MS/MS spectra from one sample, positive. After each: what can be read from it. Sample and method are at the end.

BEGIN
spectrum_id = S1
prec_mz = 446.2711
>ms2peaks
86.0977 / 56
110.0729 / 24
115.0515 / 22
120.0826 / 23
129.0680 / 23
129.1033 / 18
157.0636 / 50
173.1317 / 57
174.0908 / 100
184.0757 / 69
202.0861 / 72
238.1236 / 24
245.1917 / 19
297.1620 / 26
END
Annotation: Ranked ion formulas (unconfirmed): C26H40NO3S+ (score 0.26, explains 86%). Retention time: 3.0 min.

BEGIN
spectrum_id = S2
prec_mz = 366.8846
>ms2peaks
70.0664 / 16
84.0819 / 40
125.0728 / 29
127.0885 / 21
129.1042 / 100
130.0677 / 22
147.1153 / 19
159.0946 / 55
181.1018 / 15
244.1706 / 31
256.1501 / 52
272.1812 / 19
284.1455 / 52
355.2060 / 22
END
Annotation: Fragments with one fitting formula: 84.0819 C5H10N+, 70.0664 C4H8N+. Often a marker: 84.0819 (lysine or pipecolate immonium), 70.0664 (proline immonium); isomers are possible. Retention time: 3.0 min.

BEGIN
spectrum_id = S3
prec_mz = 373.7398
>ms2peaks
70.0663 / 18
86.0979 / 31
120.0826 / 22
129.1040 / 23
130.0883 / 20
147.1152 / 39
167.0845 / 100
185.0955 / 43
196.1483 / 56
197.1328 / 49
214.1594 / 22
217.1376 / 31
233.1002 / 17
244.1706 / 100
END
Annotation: Fragments with one fitting formula: 70.0663 C4H8N+. Often a marker: 70.0663 (proline immonium); isomers are possible. Retention time: 3.0 min.

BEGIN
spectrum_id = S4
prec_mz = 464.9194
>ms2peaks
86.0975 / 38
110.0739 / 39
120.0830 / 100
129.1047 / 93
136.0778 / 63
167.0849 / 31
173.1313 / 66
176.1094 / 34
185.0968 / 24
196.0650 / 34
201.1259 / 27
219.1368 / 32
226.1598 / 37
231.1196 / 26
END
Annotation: Fragments with one fitting formula: 86.0975 C5H12N+. Often a marker: 86.0975 (leucine or isoleucine immonium); isomers are possible. Retention time: 3.0 min.

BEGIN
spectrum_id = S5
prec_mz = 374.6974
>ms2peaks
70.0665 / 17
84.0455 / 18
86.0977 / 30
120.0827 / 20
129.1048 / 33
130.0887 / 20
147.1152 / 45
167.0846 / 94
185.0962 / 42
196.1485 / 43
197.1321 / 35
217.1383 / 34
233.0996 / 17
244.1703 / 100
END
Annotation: Fragments with one fitting formula: 84.0455 C4H6NO+, 70.0665 C4H8N+. Often a marker: 84.0455 (glutamate or glutamine fragment), 70.0665 (proline immonium); isomers are possible. Retention time: 3.0 min.

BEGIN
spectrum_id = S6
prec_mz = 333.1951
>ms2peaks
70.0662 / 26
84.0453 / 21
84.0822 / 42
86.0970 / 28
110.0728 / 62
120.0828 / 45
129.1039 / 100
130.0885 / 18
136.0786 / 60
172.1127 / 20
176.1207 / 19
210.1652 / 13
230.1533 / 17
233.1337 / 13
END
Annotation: Fragments with one fitting formula: 86.0970 C5H12N+, 84.0453 C4H6NO+, 70.0662 C4H8N+. Often a marker: 86.0970 (leucine or isoleucine immonium), 84.0453 (glutamate or glutamine fragment), 70.0662 (proline immonium); isomers are possible. Retention time: 3.0 min.

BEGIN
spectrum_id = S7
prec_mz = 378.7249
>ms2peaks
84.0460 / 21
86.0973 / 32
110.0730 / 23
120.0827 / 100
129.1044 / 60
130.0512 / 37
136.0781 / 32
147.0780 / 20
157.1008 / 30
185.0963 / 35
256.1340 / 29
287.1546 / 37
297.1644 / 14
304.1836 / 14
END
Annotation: Fragments with one fitting formula: 86.0973 C5H12N+. Often a marker: 86.0973 (leucine or isoleucine immonium); isomers are possible. Retention time: 3.1 min.

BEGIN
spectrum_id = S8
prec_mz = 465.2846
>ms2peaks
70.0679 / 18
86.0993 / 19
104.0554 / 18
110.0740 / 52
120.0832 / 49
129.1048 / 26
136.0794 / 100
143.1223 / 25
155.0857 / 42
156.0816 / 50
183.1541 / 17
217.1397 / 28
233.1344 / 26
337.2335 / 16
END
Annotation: No annotation. Retention time: 3.4 min.

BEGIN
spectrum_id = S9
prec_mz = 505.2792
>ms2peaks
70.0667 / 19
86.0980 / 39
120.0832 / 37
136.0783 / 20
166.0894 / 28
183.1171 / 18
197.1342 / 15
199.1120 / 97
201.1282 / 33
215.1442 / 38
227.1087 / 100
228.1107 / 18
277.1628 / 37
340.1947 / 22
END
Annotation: Unassigned. Retention time: 3.5 min.

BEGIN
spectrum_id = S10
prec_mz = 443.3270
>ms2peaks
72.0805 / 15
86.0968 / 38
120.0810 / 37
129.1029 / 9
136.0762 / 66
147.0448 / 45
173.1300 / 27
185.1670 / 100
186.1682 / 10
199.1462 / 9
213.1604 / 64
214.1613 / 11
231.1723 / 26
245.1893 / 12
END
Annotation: Fragments with one fitting formula: 86.0968 C5H12N+, 72.0805 C4H10N+. Often a marker: 86.0968 (leucine or isoleucine immonium); isomers are possible. Retention time: 3.6 min.

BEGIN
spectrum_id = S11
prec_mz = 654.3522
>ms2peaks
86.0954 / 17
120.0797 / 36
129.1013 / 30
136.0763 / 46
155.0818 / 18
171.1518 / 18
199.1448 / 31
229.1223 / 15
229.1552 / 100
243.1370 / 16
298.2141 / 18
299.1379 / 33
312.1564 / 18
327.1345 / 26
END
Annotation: C34H48N5O8+; most likely C34H47N5O8 as [M+H]+. No structure assigned. Likely class: Carboxylic acids and derivatives. This scan alone may not settle the call. Retention time: 3.7 min.
Peaks: 86.0954 C5H12N+; 136.0763 C8H10NO+; 155.0818 C7H11N2O2+; 229.1223 C15H17O2+; 243.1370 C16H19O2+; 298.2141 C20H28NO+
Ranked candidates for C34H47N5O8 [M+H]+: CC(C)CC(NC(=O)C1CCCN1C(=O)C(NC(=O)C(Cc1ccc(O)cc1)NC(=O)C(N)Cc1ccc(O)cc1)C(C)C)C(=O)O 15%; something else 85%

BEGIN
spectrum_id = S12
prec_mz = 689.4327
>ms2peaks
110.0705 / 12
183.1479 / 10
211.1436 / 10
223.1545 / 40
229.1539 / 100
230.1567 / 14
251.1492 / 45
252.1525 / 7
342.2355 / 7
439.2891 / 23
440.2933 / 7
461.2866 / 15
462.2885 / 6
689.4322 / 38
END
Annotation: Tentatively CC(C)CC(NC(=O)C1CCCN1C(=O)C(CC(C)C)NC(=O)C1CCCN1C(=O)C(CC(C)C)NC(=O)C(N)Cc1cnc[nH]1)C(=O)O or a related isomer (C34H56N8O7, [M+H]+). Retention time: 3.8 min.
Peaks: 110.0705 C5H8N3+; 183.1479 C10H19N2O+; 211.1436 C11H19N2O2+; 229.1539 C11H21N2O3+; 689.4322 C34H57N8O7+ precursor
Ranked candidates for C34H56N8O7 [M+H]+: CC(C)CC(NC(=O)C1CCCN1C(=O)C(CC(C)C)NC(=O)C1CCCN1C(=O)C(CC(C)C)NC(=O)C(N)Cc1cnc[nH]1)C(=O)O 31%; CC(C)CC(N)C(=O)NC(Cc1cnc[nH]1)C(=O)NC(CC(C)C)C(=O)N1CCCC1C(=O)NC(CC(C)C)C(=O)N1CCCC1C(=O)O 4%; something else 65%

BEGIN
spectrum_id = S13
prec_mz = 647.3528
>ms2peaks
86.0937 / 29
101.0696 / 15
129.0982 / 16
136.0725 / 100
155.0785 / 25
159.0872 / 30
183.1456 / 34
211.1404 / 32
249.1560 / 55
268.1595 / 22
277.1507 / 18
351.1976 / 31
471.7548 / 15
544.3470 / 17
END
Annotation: Fragments with one fitting formula: 101.0696 C4H9N2O+. Retention time: 3.9 min.

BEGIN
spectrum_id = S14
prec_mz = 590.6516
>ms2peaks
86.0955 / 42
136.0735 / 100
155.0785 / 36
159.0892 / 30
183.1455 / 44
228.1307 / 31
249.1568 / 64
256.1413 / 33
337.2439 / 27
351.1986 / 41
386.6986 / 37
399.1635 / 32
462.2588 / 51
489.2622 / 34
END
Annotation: Fragments with one fitting formula: 86.0955 C5H12N+. Often a marker: 86.0955 (leucine or isoleucine immonium); isomers are possible. Retention time: 4.0 min.

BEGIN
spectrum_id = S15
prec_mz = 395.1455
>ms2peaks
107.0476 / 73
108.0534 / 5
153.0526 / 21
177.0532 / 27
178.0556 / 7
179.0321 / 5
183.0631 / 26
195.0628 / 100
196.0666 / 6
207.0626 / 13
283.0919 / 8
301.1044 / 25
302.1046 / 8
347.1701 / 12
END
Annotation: [M+H]+ of C23H22O6; best candidate, uncertain: COc1cc(O)c(Cc2ccccc2O)c(O)c1C(=O)CCc1ccc(O)cc1. Likely class: Diarylheptanoids. Retention time: 5.8 min.
Peaks: 107.0476 C7H7O+; 153.0526 C8H9O3+; 177.0532 C10H9O3+; 179.0321 C9H7O4+; 183.0631 C9H11O4+; 195.0628 C10H11O4+; 207.0626 C11H11O4+ (C12H12O2 lost); 283.0919 C17H15O4+ (C6H8O2 lost); 301.1044 C17H17O5+ (C6H6O lost)
Ranked candidates for C23H22O6 [M+H]+: COc1cc(O)c(Cc2ccccc2O)c(O)c1C(=O)CCc1ccc(O)cc1 57%; something else 43%

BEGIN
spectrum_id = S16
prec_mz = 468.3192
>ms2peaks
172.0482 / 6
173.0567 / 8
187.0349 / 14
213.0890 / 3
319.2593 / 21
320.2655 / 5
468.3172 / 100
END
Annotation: Ranked ion formulas (unconfirmed): C28H42N3O3+ (score 0.17, explains 100%). Retention time: 8.4 min.

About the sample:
Source: Mus musculus
Mass spectrometer: impact
Method: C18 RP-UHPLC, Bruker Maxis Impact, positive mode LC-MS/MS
